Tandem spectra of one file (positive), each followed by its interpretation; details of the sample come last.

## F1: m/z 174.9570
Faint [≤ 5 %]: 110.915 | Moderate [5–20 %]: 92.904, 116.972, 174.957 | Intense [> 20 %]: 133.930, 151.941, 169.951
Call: Likely inorganic or metal-containing ion. Eluted at 713 s.

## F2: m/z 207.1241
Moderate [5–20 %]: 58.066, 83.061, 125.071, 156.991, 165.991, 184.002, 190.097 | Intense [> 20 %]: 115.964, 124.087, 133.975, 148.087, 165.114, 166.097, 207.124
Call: Composition C10H15N4O+; not identified further. Eluted at 706 s.
Peak formulas, by exact mass: 58.066 = C3H8N+ | 83.061 = C4H7N2+ | 124.087 = C6H10N3+ | 125.071 = C6H9N2O+ | 148.087 = C8H10N3+ | 165.114 = C8H13N4+ | 166.097 = C8H12N3O+ | 190.097 = C10H12N3O+ | 207.124 = precursor

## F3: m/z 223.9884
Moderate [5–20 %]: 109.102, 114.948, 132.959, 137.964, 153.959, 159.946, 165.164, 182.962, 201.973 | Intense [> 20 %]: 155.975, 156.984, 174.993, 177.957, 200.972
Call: Likely inorganic or metal-containing ion. Eluted at 707 s.

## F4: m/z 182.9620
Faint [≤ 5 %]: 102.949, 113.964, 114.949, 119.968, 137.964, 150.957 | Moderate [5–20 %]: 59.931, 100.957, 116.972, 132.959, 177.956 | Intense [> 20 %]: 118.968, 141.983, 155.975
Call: Likely inorganic or metal-containing ion. Eluted at 710 s.

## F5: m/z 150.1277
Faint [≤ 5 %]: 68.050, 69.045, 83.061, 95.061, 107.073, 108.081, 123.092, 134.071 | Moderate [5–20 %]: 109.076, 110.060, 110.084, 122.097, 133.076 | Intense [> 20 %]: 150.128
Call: Composition C10H16N+; not identified further. Eluted at 707 s.

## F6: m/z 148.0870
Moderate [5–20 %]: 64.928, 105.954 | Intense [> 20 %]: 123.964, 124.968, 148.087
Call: Best ion formula, uncertain: C8H10N3+. This scan alone may not settle the call. Eluted at 703 s.

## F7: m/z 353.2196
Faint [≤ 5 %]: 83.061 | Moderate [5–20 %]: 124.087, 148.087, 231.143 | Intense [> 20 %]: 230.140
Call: Best ion formula, uncertain: C18H25N8+. This ion alone may not settle the call. Eluted at 714 s.
Peak formulas, by exact mass: 83.061 = C4H7N2+ | 124.087 = C6H10N3+ | 148.087 = C8H10N3+ | 230.140 = C12H16N5+

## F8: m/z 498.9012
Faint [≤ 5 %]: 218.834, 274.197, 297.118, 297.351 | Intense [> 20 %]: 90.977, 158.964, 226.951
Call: Reads as salt cluster ion (C7H3O10F6Na6+). Eluted at 709 s.

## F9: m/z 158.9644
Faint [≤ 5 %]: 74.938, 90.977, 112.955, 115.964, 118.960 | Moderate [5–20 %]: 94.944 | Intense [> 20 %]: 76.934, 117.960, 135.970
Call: Likely inorganic or metal-containing ion. Eluted at 711 s.

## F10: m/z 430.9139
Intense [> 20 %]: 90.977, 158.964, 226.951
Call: Reads as salt cluster ion (C6H6O12Na7+). Eluted at 709 s.

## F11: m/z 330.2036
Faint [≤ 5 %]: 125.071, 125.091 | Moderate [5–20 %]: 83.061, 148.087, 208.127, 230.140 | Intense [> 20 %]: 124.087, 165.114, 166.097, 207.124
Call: Best ion formula, uncertain: C16H24N7O+. This ion alone may not settle the call. Eluted at 709 s.
Peak formulas, by exact mass: 83.061 = C4H7N2+ | 124.087 = C6H10N3+ | 125.071 = C6H9N2O+ | 148.087 = C8H10N3+ | 165.114 = C8H13N4+ | 166.097 = C8H12N3O+ | 207.124 = C10H15N4O+ | 230.140 = C12H16N5+

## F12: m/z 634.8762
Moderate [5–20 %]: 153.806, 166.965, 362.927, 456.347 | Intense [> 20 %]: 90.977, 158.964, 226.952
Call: Likely inorganic or metal-containing ion. Eluted at 710 s.

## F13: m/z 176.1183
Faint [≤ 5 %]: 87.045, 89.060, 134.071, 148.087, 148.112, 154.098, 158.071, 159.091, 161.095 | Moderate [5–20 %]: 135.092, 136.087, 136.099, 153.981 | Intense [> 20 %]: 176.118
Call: Best ion formula, uncertain: C10H14N3+. Eluted at 707 s.
Peak formulas, by exact mass: 134.071 = C7H8N3+ | 135.092 = C8H11N2+ | 136.087 = C7H10N3+ | 136.099 = C8H12N2+• | 148.087 = C8H10N3+ | 159.091 = C10H11N2+ | 161.095 = C9H11N3+• | 176.118 = precursor

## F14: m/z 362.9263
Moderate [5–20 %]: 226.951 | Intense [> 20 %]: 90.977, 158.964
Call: Reads as salt cluster ion (C5H5O10Na6+). Eluted at 709 s.

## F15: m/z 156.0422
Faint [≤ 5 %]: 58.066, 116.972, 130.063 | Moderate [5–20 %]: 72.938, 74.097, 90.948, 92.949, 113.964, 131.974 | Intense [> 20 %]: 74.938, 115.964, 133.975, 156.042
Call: Likely inorganic or metal-containing ion. Eluted at 710 s.

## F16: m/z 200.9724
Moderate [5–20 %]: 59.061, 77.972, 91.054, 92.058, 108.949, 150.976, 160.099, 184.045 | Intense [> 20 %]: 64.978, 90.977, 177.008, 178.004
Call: Likely inorganic or metal-containing ion. This scan alone may not settle the call. Eluted at 708 s.

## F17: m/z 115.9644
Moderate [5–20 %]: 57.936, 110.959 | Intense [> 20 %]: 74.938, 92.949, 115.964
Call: Likely inorganic or metal-containing ion. Eluted at 711 s.

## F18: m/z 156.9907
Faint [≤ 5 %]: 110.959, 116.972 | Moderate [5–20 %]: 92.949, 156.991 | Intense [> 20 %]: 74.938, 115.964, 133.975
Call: Likely inorganic or metal-containing ion. Eluted at 713 s.

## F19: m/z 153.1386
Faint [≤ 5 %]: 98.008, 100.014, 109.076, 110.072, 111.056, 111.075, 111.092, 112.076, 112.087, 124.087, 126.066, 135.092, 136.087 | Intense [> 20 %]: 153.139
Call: Composition C9H17N2+; not identified further. This scan alone may not settle the call. Eluted at 705 s.

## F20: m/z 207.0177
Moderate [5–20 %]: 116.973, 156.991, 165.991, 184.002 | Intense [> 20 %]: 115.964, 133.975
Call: Likely inorganic or metal-containing ion. This scan alone may not settle the call. Eluted at 713 s.

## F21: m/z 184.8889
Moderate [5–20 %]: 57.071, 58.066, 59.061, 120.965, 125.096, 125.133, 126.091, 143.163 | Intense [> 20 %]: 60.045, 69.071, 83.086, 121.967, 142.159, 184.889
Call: No annotation. Eluted at 708 s.

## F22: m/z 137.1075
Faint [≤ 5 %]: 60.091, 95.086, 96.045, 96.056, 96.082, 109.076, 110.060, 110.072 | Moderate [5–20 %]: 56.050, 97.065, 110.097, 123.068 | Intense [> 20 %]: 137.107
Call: Composition C8H13N2+; not identified further. This scan alone may not settle the call. Eluted at 704 s.

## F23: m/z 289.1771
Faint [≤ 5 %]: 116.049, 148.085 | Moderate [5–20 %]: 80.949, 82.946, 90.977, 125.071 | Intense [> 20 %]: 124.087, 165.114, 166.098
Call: Ion C14H21N6O+, likely [M+H]+ of C14H20N6O; structure open. This scan alone may not settle the call. Eluted at 711 s.
Peak formulas, by exact mass: 124.087 = C6H10N3+ | 125.071 = C6H9N2O+ | 165.114 = C8H13N4+ | 166.098 = C8H12N3O+

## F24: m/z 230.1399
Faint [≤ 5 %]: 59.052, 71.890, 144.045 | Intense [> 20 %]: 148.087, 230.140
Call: Best ion formula, uncertain: C12H16N5+. Eluted at 703 s.
Peak formulas, by exact mass: 148.087 = C8H10N3+ | 230.140 = precursor

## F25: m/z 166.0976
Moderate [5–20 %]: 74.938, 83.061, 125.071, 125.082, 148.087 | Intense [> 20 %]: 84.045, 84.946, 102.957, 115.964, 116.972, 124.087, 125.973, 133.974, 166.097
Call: Composition C8H12N3O+; not identified further. This scan alone may not settle the call. Eluted at 702 s.

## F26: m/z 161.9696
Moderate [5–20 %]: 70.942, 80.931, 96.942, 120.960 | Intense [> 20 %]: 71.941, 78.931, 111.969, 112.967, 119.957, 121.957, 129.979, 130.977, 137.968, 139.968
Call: Likely inorganic or metal-containing ion. Eluted at 713 s.

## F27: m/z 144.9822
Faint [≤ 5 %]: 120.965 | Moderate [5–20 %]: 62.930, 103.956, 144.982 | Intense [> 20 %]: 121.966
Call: Likely inorganic or metal-containing ion. Eluted at 662 s.

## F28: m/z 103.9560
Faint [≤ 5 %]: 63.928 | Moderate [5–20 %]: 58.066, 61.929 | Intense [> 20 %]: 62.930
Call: Likely inorganic or metal-containing ion. Eluted at 712 s.

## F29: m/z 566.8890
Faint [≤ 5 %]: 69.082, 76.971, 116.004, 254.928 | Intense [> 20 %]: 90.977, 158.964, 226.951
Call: Likely inorganic or metal-containing ion. Eluted at 709 s.

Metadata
Instrument: Q Exactive
Run type: blank
Method: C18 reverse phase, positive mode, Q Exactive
Study: ONR Primary - Stool and Plasma
Repository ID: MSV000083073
